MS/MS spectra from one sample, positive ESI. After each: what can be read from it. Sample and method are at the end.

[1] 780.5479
146.982(1000) "C2H5NaO4P+"
184.073(212)
465.237(72) "C23H39NaO6P+"
575.503(521)
597.485(846)
721.477(162) "C39H71NaO8P+"
780.551(46) "C42H80NNaO8P+ precursor"
Call: Likely formula C42H80NO8P ([M+Na]+, ion C42H80NNaO8P+). Likely class: Glycerophospholipids. Confidence 0.83. It comes off at 18.9 min.

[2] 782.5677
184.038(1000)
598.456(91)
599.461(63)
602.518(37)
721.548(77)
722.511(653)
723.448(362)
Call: Best ion formula, uncertain: C44H81NO8P+. It comes off at 19.2 min.

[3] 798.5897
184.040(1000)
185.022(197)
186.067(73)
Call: Best ion formula, uncertain: C45H83NO8P+. What was isolated is the M+2 isotope of that ion. It comes off at 19.6 min.

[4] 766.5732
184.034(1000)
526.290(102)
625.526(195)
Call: Best ion formula, uncertain: C44H81NO7P+. Much of the strong signal is not assigned to this ion. It comes off at 19.6 min.

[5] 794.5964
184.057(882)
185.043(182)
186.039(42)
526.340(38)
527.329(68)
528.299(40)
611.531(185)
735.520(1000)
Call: Best ion formula, uncertain: C46H83NO7P+. What was isolated is the M+2 isotope of that ion. Confidence 0.53. It comes off at 19.7 min.

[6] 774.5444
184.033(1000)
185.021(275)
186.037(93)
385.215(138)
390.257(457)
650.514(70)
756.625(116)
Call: Best ion formula, uncertain: C45H77NO7P+. This scan alone may not settle the call. Much of the strong signal is not assigned to this ion. It comes off at 19.7 min.

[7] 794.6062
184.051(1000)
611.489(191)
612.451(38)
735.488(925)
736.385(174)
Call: Ion formula C46H85NO7P+; adduct and structure open. This scan alone may not settle the call. It comes off at 19.8 min.

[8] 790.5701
146.982(524) "C2H5NaO4P+"
585.524(260)
586.527(57)
607.506(735)
608.509(159)
731.498(1000) "C41H73NaO7P+"
732.501(233)
790.571(70) "C44H82NNaO7P+ precursor"
Call: Likely formula C44H82NO7P ([M+Na]+, ion C44H82NNaO7P+). Likely class: Glycerophospholipids. Confidence 0.72. It comes off at 19.8 min.

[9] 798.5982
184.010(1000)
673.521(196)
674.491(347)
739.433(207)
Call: Best ion formula, uncertain: C45H85NO8P+. This scan alone may not settle the call. It comes off at 20.1 min.

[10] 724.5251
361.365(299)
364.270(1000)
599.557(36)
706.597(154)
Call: Best ion formula, uncertain: C41H75NO7P+. This scan alone may not settle the call. It comes off at 20.1 min.

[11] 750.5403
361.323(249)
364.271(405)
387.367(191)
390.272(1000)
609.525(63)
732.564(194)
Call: Ion formula C43H77NO7P+; adduct and structure open. This scan alone may not settle the call. Much of the strong signal is not assigned to this ion. It comes off at 20.1 min.

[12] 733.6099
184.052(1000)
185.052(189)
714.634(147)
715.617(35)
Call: Candidate ion formulas, none certain: C42H86O7P+ (69% of fragment height). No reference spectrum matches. It comes off at 20.2 min.

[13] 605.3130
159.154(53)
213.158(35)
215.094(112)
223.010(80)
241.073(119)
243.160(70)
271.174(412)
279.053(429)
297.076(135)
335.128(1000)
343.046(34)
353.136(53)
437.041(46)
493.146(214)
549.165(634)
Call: Ion formula C33H51O6P2+; adduct and structure open. This scan alone may not settle the call. It comes off at 20.2 min.

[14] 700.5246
337.282(288)
364.215(1000) "C21H33O3P+•"
682.480(135)
Call: Best ion formula, uncertain: C39H75NO7P+. This scan alone may not settle the call. Confidence 0.76. It comes off at 20.3 min.

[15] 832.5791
146.982(388) "C2H5NaO4P+"
341.305(69) "C21H41O3+"
627.534(144)
649.516(1000)
773.506(155) "C43H75NaO8P+"
832.583(34) "C46H84NNaO8P+ precursor"
Call: A weak lead: PC 38:4, C46H84NO8P, [M+Na]+. Confidence 0.50. It comes off at 20.5 min.

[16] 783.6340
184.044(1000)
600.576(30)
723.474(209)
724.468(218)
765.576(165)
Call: Likely formula C45H87N2O6P ([M+H]+, ion C45H88N2O6P+). Likely class: Sphingolipids. This scan alone may not settle the call. Confidence 0.90. It comes off at 20.5 min.

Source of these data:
Organism or sample type: Homo sapiens
Sample metadata: extract: modified Folch chloroform/methanol; material: plasma; method: LC-MS positive mode, Orbitrap Velos, CSH column
Dataset: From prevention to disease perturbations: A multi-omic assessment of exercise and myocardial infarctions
